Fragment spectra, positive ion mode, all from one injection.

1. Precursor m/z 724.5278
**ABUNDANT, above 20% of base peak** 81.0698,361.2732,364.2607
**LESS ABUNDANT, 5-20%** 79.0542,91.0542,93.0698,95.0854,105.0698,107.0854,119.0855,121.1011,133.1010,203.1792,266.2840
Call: A weak lead: PE O-36:5, C41H74NO7P, [M+H]+. Estimated probability 0.55. tR 314 s. CE 30.
Fragment ions: m/z 364.2607 C18H39NO4P+; m/z 361.2732 C23H37O3+; m/z 266.2840 C18H36N+; m/z 203.1792 C15H23+; m/z 133.1010 C10H13+; m/z 121.1011 C9H13+; m/z 119.0855 C9H11+; m/z 107.0854 C8H11+; m/z 105.0698 C8H9+; m/z 95.0854 C7H11+; m/z 93.0698 C7H9+; m/z 91.0542 C7H7+; m/z 81.0698 C6H9+; m/z 79.0542 C6H7+

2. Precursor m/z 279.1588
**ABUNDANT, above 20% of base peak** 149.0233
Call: C16H23O4+; most likely C16H22O4 as [M+H]+. No structure assigned. Likely class: Benzene and substituted derivatives. Estimated probability 0.77. tR 314 s. CE 30.
Fragment ions: m/z 149.0233 C8H5O3+
Chance of each structure for C16H22O4 [M+H]+: Dibutyl phthalate, CCCCOC(=O)c1ccccc1C(=O)OCCCC (0.41); Diisobutyl phthalate, CC(C)COC(=O)c1ccccc1C(=O)OCC(C)C (0.12); Octyl hydrogen phthalate, CCCCCCCCOC(=O)c1ccccc1C(=O)O (0.06); MEHP, CCCCC(CC)COC(=O)c1ccccc1C(=O)O (0.04); none of these (0.37)

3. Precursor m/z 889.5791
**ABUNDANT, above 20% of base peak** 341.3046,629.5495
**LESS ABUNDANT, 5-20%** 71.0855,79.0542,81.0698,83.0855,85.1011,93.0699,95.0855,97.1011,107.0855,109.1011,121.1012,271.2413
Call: A weak lead: PI 38:3, C47H85O13P, [M+H]+. Estimated probability 0.52. tR 316 s. CE 30.
Fragment ions: m/z 629.5495 C41H73O4+; m/z 341.3046 C21H41O3+; m/z 271.2413 C20H31+; m/z 121.1012 C9H13+; m/z 109.1011 C8H13+; m/z 107.0855 C8H11+; m/z 97.1011 C7H13+; m/z 95.0855 C7H11+; m/z 93.0699 C7H9+; m/z 85.1011 C6H13+; m/z 83.0855 C6H11+; m/z 81.0698 C6H9+; m/z 79.0542 C6H7+; m/z 71.0855 C5H11+

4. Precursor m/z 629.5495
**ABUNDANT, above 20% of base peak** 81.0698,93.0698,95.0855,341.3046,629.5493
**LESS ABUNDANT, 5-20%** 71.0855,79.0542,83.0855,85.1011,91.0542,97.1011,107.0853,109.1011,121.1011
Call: Best ion formula, uncertain: C41H73O4+. Estimated probability 0.74. tR 317 s. CE 30.
Fragment ions: m/z 629.5493 C41H73O4+ precursor; m/z 341.3046 C21H41O3+; m/z 121.1011 C9H13+; m/z 109.1011 C8H13+; m/z 107.0853 C8H11+; m/z 97.1011 C7H13+; m/z 95.0855 C7H11+; m/z 93.0698 C7H9+; m/z 91.0542 C7H7+; m/z 85.1011 C6H13+; m/z 83.0855 C6H11+; m/z 81.0698 C6H9+; m/z 79.0542 C6H7+; m/z 71.0855 C5H11+

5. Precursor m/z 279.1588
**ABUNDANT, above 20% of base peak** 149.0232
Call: Tentatively Dibutyl phthalate, CCCCOC(=O)c1ccccc1C(=O)OCCCC or a related isomer (C16H22O4, [M+H]+). Estimated probability 0.57. tR 317 s. CE 30.
Fragment ions: m/z 149.0232 C8H5O3+
Chance of each structure for C16H22O4 [M+H]+: Dibutyl phthalate, CCCCOC(=O)c1ccccc1C(=O)OCCCC (0.44); Diisobutyl phthalate, CC(C)COC(=O)c1ccccc1C(=O)OCC(C)C (0.06); Octyl hydrogen phthalate, CCCCCCCCOC(=O)c1ccccc1C(=O)O (0.05); none of these (0.45)

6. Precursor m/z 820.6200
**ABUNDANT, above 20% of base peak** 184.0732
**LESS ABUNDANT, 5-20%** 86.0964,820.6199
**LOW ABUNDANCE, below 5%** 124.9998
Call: C48H87NO7P+; most likely C48H86NO7P as [M+H]+. No structure assigned. Likely class: Glycerophospholipids. Estimated probability 0.85. tR 318 s. CE 30.
Fragment ions: m/z 820.6199 C48H87NO7P+ precursor; m/z 184.0732 C5H15NO4P+; m/z 124.9998 C2H6O4P+; m/z 86.0964 C5H12N+

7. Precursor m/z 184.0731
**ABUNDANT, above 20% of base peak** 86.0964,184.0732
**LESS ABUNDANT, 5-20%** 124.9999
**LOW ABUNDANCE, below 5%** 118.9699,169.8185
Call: Best ion formula, uncertain: C5H15NO4P+. May be an in-source fragment. Estimated probability 0.68. The spectrum may be mixed. tR 318 s. CE 30.
Fragment ions: m/z 184.0732 C5H15NO4P+ precursor; m/z 124.9999 C2H6O4P+ (loss of C3H9N); m/z 86.0964 C5H12N+ (loss of H3PO4)

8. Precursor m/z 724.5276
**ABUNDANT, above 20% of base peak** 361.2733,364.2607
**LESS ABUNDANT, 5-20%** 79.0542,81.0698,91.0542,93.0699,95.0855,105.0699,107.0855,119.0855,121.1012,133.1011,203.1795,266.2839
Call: A weak lead: PE O-36:5, C41H74NO7P, [M+H]+. Estimated probability 0.54. tR 318 s. CE 30.
Fragment ions: m/z 364.2607 C18H39NO4P+; m/z 361.2733 C23H37O3+; m/z 266.2839 C18H36N+; m/z 203.1795 C15H23+; m/z 133.1011 C10H13+; m/z 121.1012 C9H13+; m/z 119.0855 C9H11+; m/z 107.0855 C8H11+; m/z 105.0699 C8H9+; m/z 95.0855 C7H11+; m/z 93.0699 C7H9+; m/z 91.0542 C7H7+; m/z 81.0698 C6H9+; m/z 79.0542 C6H7+

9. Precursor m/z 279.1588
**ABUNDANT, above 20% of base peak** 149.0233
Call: Tentatively Dibutyl phthalate, CCCCOC(=O)c1ccccc1C(=O)OCCCC or a related isomer (C16H22O4, [M+H]+). Likely class: Benzene and substituted derivatives. Estimated probability 0.59. tR 319 s. CE 30.
Fragment ions: m/z 149.0233 C8H5O3+
Chance of each structure for C16H22O4 [M+H]+: Dibutyl phthalate, CCCCOC(=O)c1ccccc1C(=O)OCCCC (0.44); Diisobutyl phthalate, CC(C)COC(=O)c1ccccc1C(=O)OCC(C)C (0.07); Octyl hydrogen phthalate, CCCCCCCCOC(=O)c1ccccc1C(=O)O (0.05); MEHP, CCCCC(CC)COC(=O)c1ccccc1C(=O)O (0.04); none of these (0.40)

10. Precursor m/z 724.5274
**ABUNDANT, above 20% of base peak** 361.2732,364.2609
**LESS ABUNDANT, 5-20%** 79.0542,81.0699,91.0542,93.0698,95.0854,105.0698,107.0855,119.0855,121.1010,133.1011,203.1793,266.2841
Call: A weak lead: PE O-36:5, C41H74NO7P, [M+H]+. Estimated probability 0.54. tR 321 s. CE 30.
Fragment ions: m/z 364.2609 C18H39NO4P+; m/z 361.2732 C23H37O3+; m/z 266.2841 C18H36N+; m/z 203.1793 C15H23+; m/z 133.1011 C10H13+; m/z 121.1010 C9H13+; m/z 119.0855 C9H11+; m/z 107.0855 C8H11+; m/z 105.0698 C8H9+; m/z 95.0854 C7H11+; m/z 93.0698 C7H9+; m/z 91.0542 C7H7+; m/z 81.0699 C6H9+; m/z 79.0542 C6H7+

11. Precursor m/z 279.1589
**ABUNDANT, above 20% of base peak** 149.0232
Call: Tentatively Dibutyl phthalate, CCCCOC(=O)c1ccccc1C(=O)OCCCC or a related isomer (C16H22O4, [M+H]+). Likely class: Benzene and substituted derivatives. Estimated probability 0.59. tR 322 s. CE 30.
Fragment ions: m/z 149.0232 C8H5O3+
Chance of each structure for C16H22O4 [M+H]+: Dibutyl phthalate, CCCCOC(=O)c1ccccc1C(=O)OCCCC (0.44); Diisobutyl phthalate, CC(C)COC(=O)c1ccccc1C(=O)OCC(C)C (0.06); Octyl hydrogen phthalate, CCCCCCCCOC(=O)c1ccccc1C(=O)O (0.05); MEHP, CCCCC(CC)COC(=O)c1ccccc1C(=O)O (0.04); none of these (0.41)

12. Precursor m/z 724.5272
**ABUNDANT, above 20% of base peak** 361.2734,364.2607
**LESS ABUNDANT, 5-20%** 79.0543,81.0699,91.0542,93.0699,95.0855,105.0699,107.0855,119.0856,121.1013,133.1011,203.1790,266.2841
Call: A weak lead: PE O-36:5, C41H74NO7P, [M+H]+. Estimated probability 0.55. tR 323 s. CE 30.
Fragment ions: m/z 364.2607 C18H39NO4P+; m/z 361.2734 C23H37O3+; m/z 266.2841 C18H36N+; m/z 203.1790 C15H23+; m/z 133.1011 C10H13+; m/z 121.1013 C9H13+; m/z 119.0856 C9H11+; m/z 107.0855 C8H11+; m/z 105.0699 C8H9+; m/z 95.0855 C7H11+; m/z 93.0699 C7H9+; m/z 91.0542 C7H7+; m/z 81.0699 C6H9+; m/z 79.0543 C6H7+

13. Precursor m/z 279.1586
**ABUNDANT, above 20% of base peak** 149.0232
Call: [M+H]+ of C16H22O4; probably Dibutyl phthalate, CCCCOC(=O)c1ccccc1C(=O)OCCCC or a near isomer. Estimated probability 0.80. tR 325 s. CE 30.
Fragment ions: m/z 149.0232 C8H5O3+
Chance of each structure for C16H22O4 [M+H]+: Dibutyl phthalate, CCCCOC(=O)c1ccccc1C(=O)OCCCC (0.44); Diisobutyl phthalate, CC(C)COC(=O)c1ccccc1C(=O)OCC(C)C (0.08); Octyl hydrogen phthalate, CCCCCCCCOC(=O)c1ccccc1C(=O)O (0.05); MEHP, CCCCC(CC)COC(=O)c1ccccc1C(=O)O (0.04); none of these (0.39)

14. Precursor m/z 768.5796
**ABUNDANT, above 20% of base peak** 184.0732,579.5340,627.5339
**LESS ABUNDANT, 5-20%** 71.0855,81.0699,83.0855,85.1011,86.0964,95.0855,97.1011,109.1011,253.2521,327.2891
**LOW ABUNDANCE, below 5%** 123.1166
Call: Fragments with one fitting formula: 109.1011 C8H13+, 97.1011 C7H13+, 95.0855 C7H11+, 86.0964 C5H12N+, 85.1011 C6H13+, 83.0855 C6H11+, 81.0699 C6H9+, 71.0855 C5H11+. tR 325 s. CE 30.

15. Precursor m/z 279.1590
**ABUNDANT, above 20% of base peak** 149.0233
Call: Tentatively Dibutyl phthalate, CCCCOC(=O)c1ccccc1C(=O)OCCCC or a related isomer (C16H22O4, [M+H]+). Estimated probability 0.57. tR 327 s. CE 30.
Fragment ions: m/z 149.0233 C8H5O3+
Chance of each structure for C16H22O4 [M+H]+: Dibutyl phthalate, CCCCOC(=O)c1ccccc1C(=O)OCCCC (0.44); Diisobutyl phthalate, CC(C)COC(=O)c1ccccc1C(=O)OCC(C)C (0.07); Octyl hydrogen phthalate, CCCCCCCCOC(=O)c1ccccc1C(=O)O (0.05); MEHP, CCCCC(CC)COC(=O)c1ccccc1C(=O)O (0.04); none of these (0.40)

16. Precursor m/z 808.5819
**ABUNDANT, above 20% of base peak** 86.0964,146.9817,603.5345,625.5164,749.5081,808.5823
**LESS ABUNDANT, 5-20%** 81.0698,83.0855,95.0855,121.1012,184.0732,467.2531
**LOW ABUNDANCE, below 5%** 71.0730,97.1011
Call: C44H84NNaO8P+; most likely C44H84NO8P as [M+Na]+. No structure assigned. Likely class: Glycerophospholipids. Estimated probability 0.72. tR 327 s. CE 30.
Fragment ions: m/z 808.5823 C44H84NNaO8P+ precursor; m/z 749.5081 C41H75NaO8P+ (loss of C3H9N); m/z 603.5345 C39H71O4+; m/z 467.2531 C23H41NaO6P+; m/z 146.9817 C2H5NaO4P+; m/z 121.1012 C9H13+; m/z 97.1011 C7H13+; m/z 95.0855 C7H11+; m/z 86.0964 C5H12N+; m/z 83.0855 C6H11+; m/z 81.0698 C6H9+

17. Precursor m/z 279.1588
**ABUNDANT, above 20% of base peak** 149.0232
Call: Tentatively Dibutyl phthalate, CCCCOC(=O)c1ccccc1C(=O)OCCCC or a related isomer (C16H22O4, [M+H]+). Likely class: Benzene and substituted derivatives. Estimated probability 0.59. tR 330 s. CE 30.
Fragment ions: m/z 149.0232 C8H5O3+
Chance of each structure for C16H22O4 [M+H]+: Dibutyl phthalate, CCCCOC(=O)c1ccccc1C(=O)OCCCC (0.44); Diisobutyl phthalate, CC(C)COC(=O)c1ccccc1C(=O)OCC(C)C (0.07); Octyl hydrogen phthalate, CCCCCCCCOC(=O)c1ccccc1C(=O)O (0.05); MEHP, CCCCC(CC)COC(=O)c1ccccc1C(=O)O (0.03); none of these (0.41)

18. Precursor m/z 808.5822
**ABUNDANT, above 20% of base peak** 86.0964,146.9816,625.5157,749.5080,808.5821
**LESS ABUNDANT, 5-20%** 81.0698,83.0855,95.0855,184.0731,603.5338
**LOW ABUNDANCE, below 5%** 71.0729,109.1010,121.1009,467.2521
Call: C44H84NNaO8P+; most likely C44H84NO8P as [M+Na]+. No structure assigned. Likely class: Glycerophospholipids. Estimated probability 0.72. tR 330 s. CE 30.
Fragment ions: m/z 808.5821 C44H84NNaO8P+ precursor; m/z 749.5080 C41H75NaO8P+ (loss of C3H9N); m/z 467.2521 C23H41NaO6P+; m/z 146.9816 C2H5NaO4P+; m/z 121.1009 C9H13+; m/z 109.1010 C8H13+; m/z 95.0855 C7H11+; m/z 86.0964 C5H12N+; m/z 83.0855 C6H11+; m/z 81.0698 C6H9+

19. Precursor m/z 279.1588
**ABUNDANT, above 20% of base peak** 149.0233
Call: Tentatively Dibutyl phthalate, CCCCOC(=O)c1ccccc1C(=O)OCCCC or a related isomer (C16H22O4, [M+H]+). Estimated probability 0.57. tR 332 s. CE 30.
Fragment ions: m/z 149.0233 C8H5O3+
Chance of each structure for C16H22O4 [M+H]+: Dibutyl phthalate, CCCCOC(=O)c1ccccc1C(=O)OCCCC (0.44); Diisobutyl phthalate, CC(C)COC(=O)c1ccccc1C(=O)OCC(C)C (0.06); Octyl hydrogen phthalate, CCCCCCCCOC(=O)c1ccccc1C(=O)O (0.05); MEHP, CCCCC(CC)COC(=O)c1ccccc1C(=O)O (0.04); none of these (0.41)

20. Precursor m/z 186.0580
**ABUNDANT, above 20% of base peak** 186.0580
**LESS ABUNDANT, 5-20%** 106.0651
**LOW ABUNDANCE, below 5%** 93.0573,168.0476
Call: Best ion formula, uncertain: C8H12NO2S+. The call may need more than this one scan. Estimated probability 0.73. tR 334 s. CE 30.
Fragment ions: m/z 186.0580 C8H12NO2S+ precursor; m/z 168.0476 C8H10NOS+ (loss of H2O); m/z 106.0651 C7H8N+ (loss of CH4O2S); m/z 93.0573 C6H7N+•

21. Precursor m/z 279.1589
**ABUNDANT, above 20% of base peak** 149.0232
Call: Tentatively Dibutyl phthalate, CCCCOC(=O)c1ccccc1C(=O)OCCCC or a related isomer (C16H22O4, [M+H]+). Likely class: Benzene and substituted derivatives. Estimated probability 0.57. tR 335 s. CE 30.
Fragment ions: m/z 149.0232 C8H5O3+
Chance of each structure for C16H22O4 [M+H]+: Dibutyl phthalate, CCCCOC(=O)c1ccccc1C(=O)OCCCC (0.44); Diisobutyl phthalate, CC(C)COC(=O)c1ccccc1C(=O)OCC(C)C (0.06); Octyl hydrogen phthalate, CCCCCCCCOC(=O)c1ccccc1C(=O)O (0.05); MEHP, CCCCC(CC)COC(=O)c1ccccc1C(=O)O (0.04); none of these (0.41)

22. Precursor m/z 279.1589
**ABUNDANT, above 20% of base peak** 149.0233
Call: C16H23O4+; most likely C16H22O4 as [M+H]+. No structure assigned. Estimated probability 0.77. tR 337 s. CE 30.
Fragment ions: m/z 149.0233 C8H5O3+
Chance of each structure for C16H22O4 [M+H]+: Dibutyl phthalate, CCCCOC(=O)c1ccccc1C(=O)OCCCC (0.39); Diisobutyl phthalate, CC(C)COC(=O)c1ccccc1C(=O)OCC(C)C (0.11); Octyl hydrogen phthalate, CCCCCCCCOC(=O)c1ccccc1C(=O)O (0.06); MEHP, CCCCC(CC)COC(=O)c1ccccc1C(=O)O (0.04); none of these (0.40)

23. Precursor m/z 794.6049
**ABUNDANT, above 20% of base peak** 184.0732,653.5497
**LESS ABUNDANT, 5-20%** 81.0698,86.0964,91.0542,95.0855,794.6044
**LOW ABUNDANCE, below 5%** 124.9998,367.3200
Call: C46H85NO7P+; most likely C46H84NO7P as [M+H]+. No structure assigned. Likely class: Glycerophospholipids. Estimated probability 0.80. The spectrum may be mixed. tR 338 s. CE 30.
Fragment ions: m/z 794.6044 C46H85NO7P+ precursor; m/z 653.5497 C43H73O4+; m/z 367.3200 C23H43O3+; m/z 184.0732 C5H15NO4P+; m/z 124.9998 C2H6O4P+; m/z 95.0855 C7H11+; m/z 91.0542 C7H7+; m/z 86.0964 C5H12N+; m/z 81.0698 C6H9+

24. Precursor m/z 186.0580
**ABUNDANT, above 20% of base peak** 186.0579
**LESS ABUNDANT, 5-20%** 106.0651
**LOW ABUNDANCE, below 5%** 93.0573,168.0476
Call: Best ion formula, uncertain: C8H12NO2S+. The call may need more than this one scan. Estimated probability 0.80. tR 340 s. CE 30.
Fragment ions: m/z 186.0579 C8H12NO2S+ precursor; m/z 168.0476 C8H10NOS+ (loss of H2O); m/z 106.0651 C7H8N+ (loss of CH4O2S); m/z 93.0573 C6H7N+•

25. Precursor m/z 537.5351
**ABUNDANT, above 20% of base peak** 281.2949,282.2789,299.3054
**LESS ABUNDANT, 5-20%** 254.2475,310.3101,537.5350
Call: Tentatively N-[2-(hexadecanoylamino)ethyl]hexadecanamide, CCCCCCCCCCCCCCCC(=O)NCCNC(=O)CCCCCCCCCCCCCCC or a related isomer (C34H68N2O2, [M+H]+). Likely class: Fatty Acyls. Estimated probability 0.57. tR 341 s. CE 30.
Fragment ions: m/z 537.5350 C34H69N2O2+ precursor; m/z 310.3101 C20H40NO+; m/z 299.3054 C18H39N2O+; m/z 282.2789 C18H36NO+; m/z 281.2949 C18H37N2+; m/z 254.2475 C16H32NO+
Chance of each structure for C34H68N2O2 [M+H]+: N-[2-(hexadecanoylamino)ethyl]hexadecanamide, CCCCCCCCCCCCCCCC(=O)NCCNC(=O)CCCCCCCCCCCCCCC (0.57); CCCCCCCCCCCCCCCCCC(=O)NCCNC(=O)CCCCCCCCCCCCC (in silico) (0.04); none of these (0.39)

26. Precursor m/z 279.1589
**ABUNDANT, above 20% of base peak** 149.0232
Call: Tentatively Dibutyl phthalate, CCCCOC(=O)c1ccccc1C(=O)OCCCC or a related isomer (C16H22O4, [M+H]+). Likely class: Benzene and substituted derivatives. Estimated probability 0.57. tR 341 s. CE 30.
Fragment ions: m/z 149.0232 C8H5O3+
Chance of each structure for C16H22O4 [M+H]+: Dibutyl phthalate, CCCCOC(=O)c1ccccc1C(=O)OCCCC (0.44); Diisobutyl phthalate, CC(C)COC(=O)c1ccccc1C(=O)OCC(C)C (0.06); Octyl hydrogen phthalate, CCCCCCCCOC(=O)c1ccccc1C(=O)O (0.05); MEHP, CCCCC(CC)COC(=O)c1ccccc1C(=O)O (0.04); none of these (0.41)

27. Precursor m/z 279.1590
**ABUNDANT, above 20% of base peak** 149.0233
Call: Tentatively Dibutyl phthalate, CCCCOC(=O)c1ccccc1C(=O)OCCCC or a related isomer (C16H22O4, [M+H]+). Likely class: Benzene and substituted derivatives. Estimated probability 0.57. tR 344 s. CE 30.
Fragment ions: m/z 149.0233 C8H5O3+
Chance of each structure for C16H22O4 [M+H]+: Dibutyl phthalate, CCCCOC(=O)c1ccccc1C(=O)OCCCC (0.44); Diisobutyl phthalate, CC(C)COC(=O)c1ccccc1C(=O)OCC(C)C (0.06); Octyl hydrogen phthalate, CCCCCCCCOC(=O)c1ccccc1C(=O)O (0.05); MEHP, CCCCC(CC)COC(=O)c1ccccc1C(=O)O (0.04); none of these (0.41)

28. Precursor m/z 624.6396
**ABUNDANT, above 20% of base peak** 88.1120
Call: Fragments with one fitting formula: 88.1120 C5H14N+. Formula candidates: C39H82N3O2+, score 0.44. tR 345 s. CE 30.

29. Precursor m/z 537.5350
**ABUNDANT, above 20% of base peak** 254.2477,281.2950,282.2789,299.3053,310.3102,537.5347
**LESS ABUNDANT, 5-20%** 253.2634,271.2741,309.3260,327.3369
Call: Tentatively N-[2-(hexadecanoylamino)ethyl]hexadecanamide, CCCCCCCCCCCCCCCC(=O)NCCNC(=O)CCCCCCCCCCCCCCC or a related isomer (C34H68N2O2, [M+H]+). Likely class: Fatty Acyls. Estimated probability 0.57. tR 345 s. CE 30.
Fragment ions: m/z 537.5347 C34H69N2O2+ precursor; m/z 327.3369 C20H43N2O+; m/z 310.3102 C20H40NO+; m/z 309.3260 C20H41N2+; m/z 299.3053 C18H39N2O+; m/z 282.2789 C18H36NO+; m/z 281.2950 C18H37N2+; m/z 271.2741 C16H35N2O+; m/z 254.2477 C16H32NO+; m/z 253.2634 C16H33N2+
Chance of each structure for C34H68N2O2 [M+H]+: N-[2-(hexadecanoylamino)ethyl]hexadecanamide, CCCCCCCCCCCCCCCC(=O)NCCNC(=O)CCCCCCCCCCCCCCC (0.57); CCCCCCCCCCCCCCCCCC(=O)NCCNC(=O)CCCCCCCCCCCCC (in silico) (0.04); none of these (0.39)

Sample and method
Sample origin: Homo sapiens
Mass spectrometer: Thermo Q Exactive HF hybrid Orbitrap
Study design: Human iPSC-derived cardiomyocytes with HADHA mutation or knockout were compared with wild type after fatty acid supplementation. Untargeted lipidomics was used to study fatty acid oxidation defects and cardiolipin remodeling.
Treatment: fatty acid supplementation
Mass range: lowmz
Time: 6 days
Genotype: HADHA mutant
Material: iPSC-derived cardiomyocytes
Method: reversed phase C18, positive mode
Data set: TFPa/HADHA is required for fatty acid beta-oxidation and cardiolipin re-modeling in human cardiomyocytes (part-I)
